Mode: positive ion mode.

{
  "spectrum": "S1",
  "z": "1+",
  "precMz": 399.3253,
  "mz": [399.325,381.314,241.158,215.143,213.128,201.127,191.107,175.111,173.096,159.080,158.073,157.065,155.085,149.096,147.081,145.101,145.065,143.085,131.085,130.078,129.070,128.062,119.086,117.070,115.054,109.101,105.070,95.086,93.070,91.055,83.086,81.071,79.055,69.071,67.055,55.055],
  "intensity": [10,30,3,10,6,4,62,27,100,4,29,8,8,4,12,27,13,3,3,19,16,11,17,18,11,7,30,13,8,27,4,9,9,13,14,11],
  "label": ["C27H43O2+ precursor","","","C15H19O+","C15H17O+","","C12H15O2+","C12H15O+","C12H13O+","","C11H10O+•","C11H9O+","C12H11+","","C10H11O+","C11H13+","C10H9O+","","","C10H10+•","C10H9+","C10H8+•","C9H11+","C9H9+","C9H7+","C8H13+","C8H9+","C7H11+","C7H9+","C7H7+","","C6H9+","C6H7+","C5H9+","C5H7+","C4H7+"]
}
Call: [M+H]+ of C27H42O2; a weak lead is CC(C)CCCC(C)C1CCC2C3=C(CCC21C)C1(C)CCC(O)CC1=CC3=O or something close to it. Class: Steroids and steroid derivatives. RT = 748 s Energy setting: 60.
Possible structures for C27H42O2 [M+H]+ (probability): CC(C)CCCC(C)C1CCC2C3=C(CCC21C)C1(C)CCC(O)CC1=CC3=O, p=0.23; CC1=C(C=CC2=CCCC3(C)C2CCC3C(C)CCCC(C)C)CC(O)CC1=O, p=0.06; CC(C)CCCC(C)C1CCC2C3C=CC4=CC(=O)CC(O)C4(C)C3CCC12C, p=0.06; not listed, p=0.65

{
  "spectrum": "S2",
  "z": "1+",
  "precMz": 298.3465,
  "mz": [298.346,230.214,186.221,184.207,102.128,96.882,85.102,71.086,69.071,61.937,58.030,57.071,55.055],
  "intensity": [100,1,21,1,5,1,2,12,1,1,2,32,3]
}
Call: Small ions: 102.128 C6H16N+, 85.102 C6H13+, 71.086 C5H11+. Formula: undetermined. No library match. RT = 754 s Energy setting: 60.

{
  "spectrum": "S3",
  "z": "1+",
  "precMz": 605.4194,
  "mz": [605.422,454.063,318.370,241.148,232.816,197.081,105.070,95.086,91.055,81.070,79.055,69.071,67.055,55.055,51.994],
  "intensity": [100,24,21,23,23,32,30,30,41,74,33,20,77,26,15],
  "label": ["C39H57O5+ precursor","","","","","C10H13O4+","C8H9+","C7H11+","C7H7+","C6H9+","C6H7+","C5H9+","C5H7+","C4H7+","C3O+•"]
}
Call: Tentative composition C39H57O5+. RT = 757 s Energy setting: 60.

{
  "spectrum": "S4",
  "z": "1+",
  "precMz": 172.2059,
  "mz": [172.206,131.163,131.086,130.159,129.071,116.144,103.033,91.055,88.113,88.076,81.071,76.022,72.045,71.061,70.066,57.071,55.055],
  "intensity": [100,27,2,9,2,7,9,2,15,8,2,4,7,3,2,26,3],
  "label": ["C11H26N+ precursor","","","C8H20N+","","C7H18N+","","","C5H14N+","","","","","","","C4H9+","C4H7+"]
}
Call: Ion C11H26N+, likely [M+H]+ of C11H25N; structure open. Class: Organonitrogen compounds. RT = 752 s Energy setting: 60.
Possible structures for C11H25N [M+H]+ (probability): Iproheptine, CC(C)CCCC(C)NC(C)C, p=0.40; 3-methyl-N-pentan-2-ylpentan-2-amine, CCCC(C)NC(C)C(C)CC, p=0.05; undecan-1-amine, CCCCCCCCCCCN, p=0.03; not listed, p=0.52

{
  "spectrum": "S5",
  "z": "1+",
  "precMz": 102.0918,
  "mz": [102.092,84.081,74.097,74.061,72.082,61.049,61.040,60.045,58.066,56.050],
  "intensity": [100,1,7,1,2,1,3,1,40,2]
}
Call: Neutral losses: CO to 74.097. Small ions: 74.097 C4H12N+. Formula: undetermined. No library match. RT = 737 s Energy setting: 60.

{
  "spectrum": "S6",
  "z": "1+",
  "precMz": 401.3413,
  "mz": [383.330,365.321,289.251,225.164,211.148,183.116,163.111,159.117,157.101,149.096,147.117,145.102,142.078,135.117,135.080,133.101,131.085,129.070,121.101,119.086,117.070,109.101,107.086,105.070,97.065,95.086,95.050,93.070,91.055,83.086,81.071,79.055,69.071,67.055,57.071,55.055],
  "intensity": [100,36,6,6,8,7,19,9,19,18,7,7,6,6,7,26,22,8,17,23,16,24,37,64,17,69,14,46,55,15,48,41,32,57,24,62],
  "label": ["","C27H41+","","","C16H19+","","","C12H15+","C12H13+","C10H13O+","C11H15+","C11H13+","","C10H15+","C9H11O+","C10H13+","C10H11+","C10H9+","C9H13+","C9H11+","C9H9+","C8H13+","C8H11+","C8H9+","C6H9O+","C7H11+","C6H7O+","C7H9+","C7H7+","C6H11+","C6H9+","C6H7+","C5H9+","C5H7+","C4H9+","C4H7+"]
}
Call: Ion C27H45O2+, likely [M+H]+ of C27H44O2; structure open. RT = 744 s Energy setting: 60.
Possible structures for C27H44O2 [M+H]+ (probability): C=C1CCC(O)CC1=CC=C1C(O)CCC2(C)C1CCC2C(C)CCCC(C)C, p=0.10; alfacalcidol, C=C1C(=CC=C2CCCC3(C)C2CCC3C(C)CCCC(C)C)CC(O)CC1O, p=0.08; C=C1CCC(O)CC1=CC=C1CCCC2(C)C(C(C)CCCC(C)C)CC(O)C12, p=0.05; C=C1CCC(O)CC1=CC(O)=C1CCCC2(C)C1CCC2C(C)CCCC(C)C, p=0.05; cholesta-5,7-dien-3beta,25-diol, CC(CCCC(C)(C)O)C1CCC2C3=CC=C4CC(O)CCC4(C)C3CCC21C, p=0.03; not listed, p=0.69

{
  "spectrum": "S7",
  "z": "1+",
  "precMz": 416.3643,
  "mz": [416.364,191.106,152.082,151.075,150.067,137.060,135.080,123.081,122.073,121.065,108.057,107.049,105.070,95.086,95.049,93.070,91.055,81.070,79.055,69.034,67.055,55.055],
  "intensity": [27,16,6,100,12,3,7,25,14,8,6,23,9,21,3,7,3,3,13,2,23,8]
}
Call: Small ions: 123.081 C8H11O+, 107.049 C7H7O+, 105.070 C8H9+, 95.086 C7H11+, 93.070 C7H9+, 79.055 C6H7+, 67.055 C5H7+. Formula: undetermined. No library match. RT = 741 s Energy setting: 60.

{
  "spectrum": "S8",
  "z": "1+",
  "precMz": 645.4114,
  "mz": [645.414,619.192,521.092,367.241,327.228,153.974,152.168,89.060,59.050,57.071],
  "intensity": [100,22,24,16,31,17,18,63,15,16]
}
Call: Small ions: 89.060 C4H9O2+, 57.071 C4H9+. Often a marker: 89.060 (polyethylene glycol unit); isomers are possible. Formula: undetermined. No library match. RT = 754 s Energy setting: 60.

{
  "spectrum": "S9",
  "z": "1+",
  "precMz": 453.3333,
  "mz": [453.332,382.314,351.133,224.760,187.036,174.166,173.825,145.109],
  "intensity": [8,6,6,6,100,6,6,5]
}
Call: Small ions: 145.109 C5H13N4O+. Formula: undetermined. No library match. RT = 731 s Energy setting: 60.

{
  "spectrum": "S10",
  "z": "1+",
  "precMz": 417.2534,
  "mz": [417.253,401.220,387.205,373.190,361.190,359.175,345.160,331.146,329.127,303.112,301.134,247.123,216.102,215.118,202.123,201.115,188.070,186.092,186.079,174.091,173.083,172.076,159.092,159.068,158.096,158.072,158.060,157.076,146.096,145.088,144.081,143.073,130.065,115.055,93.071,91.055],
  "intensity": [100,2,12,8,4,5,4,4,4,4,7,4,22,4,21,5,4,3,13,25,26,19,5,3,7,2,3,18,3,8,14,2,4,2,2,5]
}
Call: Small ions: 159.068 C8H7N4+, 158.072 C9H8N3+, 158.060 C10H8NO+, 157.076 C10H9N2+, 115.055 C9H7+, 93.071 C7H9+, 91.055 C7H7+. Often a marker: 91.055 (benzyl or tropylium); isomers are possible. Formula: undetermined. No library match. RT = 735 s Energy setting: 60.

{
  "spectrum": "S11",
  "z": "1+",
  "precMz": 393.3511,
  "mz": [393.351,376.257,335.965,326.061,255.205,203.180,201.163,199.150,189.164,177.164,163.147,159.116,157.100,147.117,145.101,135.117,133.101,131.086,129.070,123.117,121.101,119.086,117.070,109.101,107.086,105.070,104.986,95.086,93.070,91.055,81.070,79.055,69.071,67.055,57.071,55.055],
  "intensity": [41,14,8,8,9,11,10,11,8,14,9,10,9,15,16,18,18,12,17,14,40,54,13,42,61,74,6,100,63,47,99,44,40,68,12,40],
  "label": ["C29H45+ precursor","","","","","C15H23+","","C15H19+","C14H21+","C13H21+","","","","C11H15+","C11H13+","C10H15+","C10H13+","C10H11+","C10H9+","C9H15+","C9H13+","C9H11+","C9H9+","C8H13+","C8H11+","C8H9+","","C7H11+","C7H9+","C7H7+","C6H9+","C6H7+","C5H9+","C5H7+","C4H9+","C4H7+"]
}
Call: Tentative composition C29H45+. RT = 752 s Energy setting: 60.

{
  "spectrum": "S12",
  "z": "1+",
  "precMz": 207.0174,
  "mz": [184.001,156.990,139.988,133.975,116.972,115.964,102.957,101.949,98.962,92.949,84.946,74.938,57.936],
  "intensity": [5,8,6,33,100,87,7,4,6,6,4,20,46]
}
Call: Reads as inorganic or metal-containing ion. RT = 739 s Energy setting: 60.

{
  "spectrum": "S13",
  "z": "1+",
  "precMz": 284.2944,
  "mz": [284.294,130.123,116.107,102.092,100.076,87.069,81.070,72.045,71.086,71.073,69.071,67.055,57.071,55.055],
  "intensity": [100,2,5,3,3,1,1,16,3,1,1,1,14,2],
  "label": ["C18H38NO+ precursor","C7H16NO+","C6H14NO+","C5H12NO+","C5H10NO+","","","C3H6NO+","C5H11+","","C5H9+","C5H7+","C4H9+","C4H7+"]
}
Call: [M+H]+ of C18H37NO; a weak lead is N,N-dimethylhexadecanamide, CCCCCCCCCCCCCCCC(=O)N(C)C or something close to it. Class: Fatty Acyls. RT = 748 s Energy setting: 60.
Possible structures for C18H37NO [M+H]+ (probability): N,N-dimethylhexadecanamide, CCCCCCCCCCCCCCCC(=O)N(C)C, p=0.63; not listed, p=0.37

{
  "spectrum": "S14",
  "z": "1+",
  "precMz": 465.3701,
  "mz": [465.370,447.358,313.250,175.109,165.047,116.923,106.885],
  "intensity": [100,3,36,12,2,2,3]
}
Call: Tentative composition C30H50NaO2+. This scan alone may not settle the call. RT = 746 s Energy setting: 60.

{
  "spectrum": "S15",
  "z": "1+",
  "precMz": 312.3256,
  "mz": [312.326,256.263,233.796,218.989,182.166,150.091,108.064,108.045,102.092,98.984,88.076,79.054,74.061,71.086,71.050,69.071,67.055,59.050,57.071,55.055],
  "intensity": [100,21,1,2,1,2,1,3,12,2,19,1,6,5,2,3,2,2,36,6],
  "label": ["C20H42NO+ precursor","","","","","","","","C5H12NO+","","C4H10NO+","","C3H8NO+","C5H11+","C4H7O+","C5H9+","C5H7+","C3H7O+","C4H9+","C4H7+"]
}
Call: [M+H]+ of C20H41NO; a weak lead is N-(4-methylpentyl)tetradecanamide, CCCCCCCCCCCCCC(=O)NCCCC(C)C or something close to it. Class: Fatty Acyls. RT = 750 s Energy setting: 60.

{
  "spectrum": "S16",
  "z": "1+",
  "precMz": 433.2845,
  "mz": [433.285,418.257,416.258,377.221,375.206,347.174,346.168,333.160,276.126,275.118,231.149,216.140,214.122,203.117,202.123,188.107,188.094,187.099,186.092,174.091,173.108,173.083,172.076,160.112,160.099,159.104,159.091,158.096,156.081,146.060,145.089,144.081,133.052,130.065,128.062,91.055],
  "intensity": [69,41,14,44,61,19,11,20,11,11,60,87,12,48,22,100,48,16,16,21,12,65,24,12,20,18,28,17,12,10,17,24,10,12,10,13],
  "label": ["C28H37N2O2+ precursor","","","","","","","","","C18H15N2O+","","C14H18NO+","","","C13H16NO+","C12H14NO+","","C12H13NO+•","C12H12NO+","","C11H13N2+","C11H11NO+•","C11H10NO+","C11H14N+","C10H12N2+•","C11H13N+•","C10H11N2+","","C11H10N+","","C10H11N+•","C10H10N+","","C9H8N+","","C7H7+"]
}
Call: Likely CCOc1ccc2c(c1)C(C)=CC(C)(C)N2c1cc(OCC)cc2c1NC(C)(C)C=C2C (C28H36N2O2, [M+H]+). RT = 735 s Energy setting: 60.
Possible structures for C28H36N2O2 [M+H]+ (probability): CCOc1ccc2c(c1)C(C)=CC(C)(C)N2c1cc(OCC)cc2c1NC(C)(C)C=C2C, p=0.73; not listed, p=0.27

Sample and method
Species: Rattus norvegicus
Instrument: Thermo Q Exactive Orbitrap
Health: CCl4-induced liver fibrosis
Time: 2 weeks
Material: feces
Dose: 100 mg/kg body weight
Sample metadata: chromatography: Reversed phase; ACQUITY UPLC HSS T3 (100 x 2.1mm, 1.8um); treatment: 40% CCl4 + corn oil(Two times each week)
Data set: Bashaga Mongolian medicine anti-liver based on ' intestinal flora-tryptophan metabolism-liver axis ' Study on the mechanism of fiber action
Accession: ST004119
